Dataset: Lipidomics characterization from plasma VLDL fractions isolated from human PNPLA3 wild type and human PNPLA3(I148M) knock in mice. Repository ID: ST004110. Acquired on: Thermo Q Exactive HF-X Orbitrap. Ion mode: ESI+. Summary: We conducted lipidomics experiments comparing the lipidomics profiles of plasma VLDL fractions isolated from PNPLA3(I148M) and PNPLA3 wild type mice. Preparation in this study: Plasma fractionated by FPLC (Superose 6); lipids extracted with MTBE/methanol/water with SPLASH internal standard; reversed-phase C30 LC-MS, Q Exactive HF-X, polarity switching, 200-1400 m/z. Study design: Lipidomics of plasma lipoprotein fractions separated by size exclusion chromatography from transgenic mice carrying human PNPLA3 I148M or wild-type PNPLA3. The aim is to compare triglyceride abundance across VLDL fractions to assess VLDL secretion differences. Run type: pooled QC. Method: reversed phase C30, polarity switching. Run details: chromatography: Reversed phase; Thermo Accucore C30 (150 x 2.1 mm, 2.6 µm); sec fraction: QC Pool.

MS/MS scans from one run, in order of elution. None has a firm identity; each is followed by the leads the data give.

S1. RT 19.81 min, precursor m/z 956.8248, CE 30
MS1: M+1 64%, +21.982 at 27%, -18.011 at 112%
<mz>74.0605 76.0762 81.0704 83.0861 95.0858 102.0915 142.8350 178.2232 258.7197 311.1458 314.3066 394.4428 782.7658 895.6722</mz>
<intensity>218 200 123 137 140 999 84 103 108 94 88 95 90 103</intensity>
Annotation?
Small ions: 102.0915 C5H12NO+, 95.0858 C7H11+, 83.0861 C6H11+, 81.0704 C6H9+, 76.0762 C3H10NO+, 74.0605 C3H8NO+.

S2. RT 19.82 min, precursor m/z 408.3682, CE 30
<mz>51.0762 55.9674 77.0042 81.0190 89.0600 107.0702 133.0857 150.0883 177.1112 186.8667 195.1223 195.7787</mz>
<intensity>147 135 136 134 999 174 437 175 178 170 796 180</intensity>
<annotation>"" "" "" "CH5O4+" "" "C4H11O3+" "" "" "" "" "C8H19O5+" ""</annotation>
Best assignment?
C22H50NO5+; most likely C22H46O5 as [M+NH4]+. No structure assigned. Likely class: Organooxygen compounds.
Ranked candidates for C22H46O5 [M+NH4]+: 15% 2-[2-[2-(2-tetradecoxyethoxy)ethoxy]ethoxy]ethanol, CCCCCCCCCCCCCCOCCOCCOCCOCCO | 3% CCCCCCCCCCCCC(C)OCCOCCOCCOCCO (in silico) | 82% other

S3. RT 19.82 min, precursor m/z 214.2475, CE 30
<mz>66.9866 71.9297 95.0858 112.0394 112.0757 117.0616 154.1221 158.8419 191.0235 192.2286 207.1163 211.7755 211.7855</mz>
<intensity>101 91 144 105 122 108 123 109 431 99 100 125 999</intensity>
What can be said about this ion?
Unassigned.
